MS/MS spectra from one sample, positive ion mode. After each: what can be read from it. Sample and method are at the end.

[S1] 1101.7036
665.2776 = 999 C34H41N4O10+ / 647.2203 = 280 / 1083.7114 = 240 / 1043.4297 = 214 /
485.3455 = 178 / 607.4220 = 111 / 486.3176 = 74 / 892.3646 = 68 /
891.3475 = 59 / 504.2475 = 48
Best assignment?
Tentatively Aureobasidin A, CCC(C)C1NC(=O)C2CCCN2C(=O)C(Cc2ccccc2)N(C)C(=O)C(Cc2ccccc2)NC(=O)C(C(C)C)N(C)C(=O)C(C(C)CC)OC(=O)C(C(C)(C)O)N(C)C(=O)C(CC(C)C)NC(=O)C(C(C)C)N(C)C1=O or a related isomer (C60H92N8O11, [M+H]+). A better scan would help confirm this. Retention 86 s. CE 35.
Ranked candidates for C60H92N8O11 [M+H]+: Aureobasidin A, CCC(C)C1NC(=O)C2CCCN2C(=O)C(Cc2ccccc2)N(C)C(=O)C(Cc2ccccc2)NC(=O)C(C(C)C)N(C)C(=O)C(C(C)CC)OC(=O)C(C(C)(C)O)N(C)C(=O)C(CC(C)C)NC(=O)C(C(C)C)N(C)C1=O, p=0.52; CCC(C)C1OC(=O)C(C(C)(C)O)N(C)C(=O)C(CC(C)C)NC(=O)C(C(C)C)N(C)C(=O)C(CC(C)C)NC(=O)C2CCCN2C(=O)C(Cc2ccccc2)N(C)C(=O)C(Cc2ccccc2)NC(=O)C(C(C)C)N(C)C1=O, p=0.09; CCC(C)C1NC(=O)C2CCCN2C(=O)C(Cc2ccccc2)N(C)C(=O)C(Cc2ccccc2)NC(=O)C(C(C)C)N(C)C(=O)C(C(C)CC)OC(=O)C(C(O)CC)N(C)C(=O)C(CC(C)C)NC(=O)C(C(C)C)N(C)C1=O, p=0.04; CCC(C)C1N=C(O)C2CCCN2C(=O)C(C(O)c2ccccc2)N(C)C(=O)C(Cc2ccccc2)N=C(O)C(C(C)C)N(C)C(=O)C(C(C)CC)OC(=O)C(C(C)C)N(C)C(=O)C(CC(C)C)N=C(O)C(C(C)C)N(C)C1=O, p=0.03; CCC(C)C1NC(=O)C2CCN(C2)C(=O)C(Cc2ccccc2)N(C)C(=O)C(Cc2ccccc2)NC(=O)C(C(C)C)N(C)C(=O)C(C(C)CC)OC(=O)C(C(C)(C)O)N(C)C(=O)C(CC(C)C)NC(=O)C(C(C)C)N(C)C1=O, p=0.03; something else, p=0.29

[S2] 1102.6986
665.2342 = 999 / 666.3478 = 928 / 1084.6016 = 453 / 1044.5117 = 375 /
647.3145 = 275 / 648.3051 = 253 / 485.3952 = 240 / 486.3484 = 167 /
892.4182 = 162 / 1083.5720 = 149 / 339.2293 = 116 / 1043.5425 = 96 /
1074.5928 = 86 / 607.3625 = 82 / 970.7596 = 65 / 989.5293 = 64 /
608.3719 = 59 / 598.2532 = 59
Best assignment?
Tentatively Aureobasidin A, CCC(C)C1NC(=O)C2CCCN2C(=O)C(Cc2ccccc2)N(C)C(=O)C(Cc2ccccc2)NC(=O)C(C(C)C)N(C)C(=O)C(C(C)CC)OC(=O)C(C(C)(C)O)N(C)C(=O)C(CC(C)C)NC(=O)C(C(C)C)N(C)C1=O or a related isomer (C60H92N8O11, [M+H]+). Class: Peptidomimetics. The selected precursor is its M+1 isotope peak. Retention 2413 s. CE 35.

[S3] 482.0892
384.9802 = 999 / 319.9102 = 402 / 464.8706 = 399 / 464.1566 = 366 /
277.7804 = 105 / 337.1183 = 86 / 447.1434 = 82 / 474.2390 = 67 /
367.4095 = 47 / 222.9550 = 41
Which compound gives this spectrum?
Likely inorganic or metal-containing ion. Retention 893 s. CE 35.

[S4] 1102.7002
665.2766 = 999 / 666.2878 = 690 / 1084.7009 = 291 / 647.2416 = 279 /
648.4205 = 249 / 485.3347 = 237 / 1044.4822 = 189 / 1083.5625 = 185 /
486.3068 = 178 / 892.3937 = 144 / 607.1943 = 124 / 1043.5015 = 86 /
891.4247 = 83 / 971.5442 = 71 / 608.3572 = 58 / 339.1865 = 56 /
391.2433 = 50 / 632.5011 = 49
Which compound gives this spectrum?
Tentatively Aureobasidin A, CCC(C)C1NC(=O)C2CCCN2C(=O)C(Cc2ccccc2)N(C)C(=O)C(Cc2ccccc2)NC(=O)C(C(C)C)N(C)C(=O)C(C(C)CC)OC(=O)C(C(C)(C)O)N(C)C(=O)C(CC(C)C)NC(=O)C(C(C)C)N(C)C1=O or a related isomer (C60H92N8O11, [M+H]+). The selected precursor is its M+1 isotope peak. Retention 2304 s. CE 35.

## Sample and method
Species named by the depositors: Brassica oleracea var. capitata
MS platform: LTQ-FT (Thermo Fisher Scientific)
Sample: tissue: leaf; organism: Brassica oleracea var. capitata; cultivar: YR Tenkuu
Study: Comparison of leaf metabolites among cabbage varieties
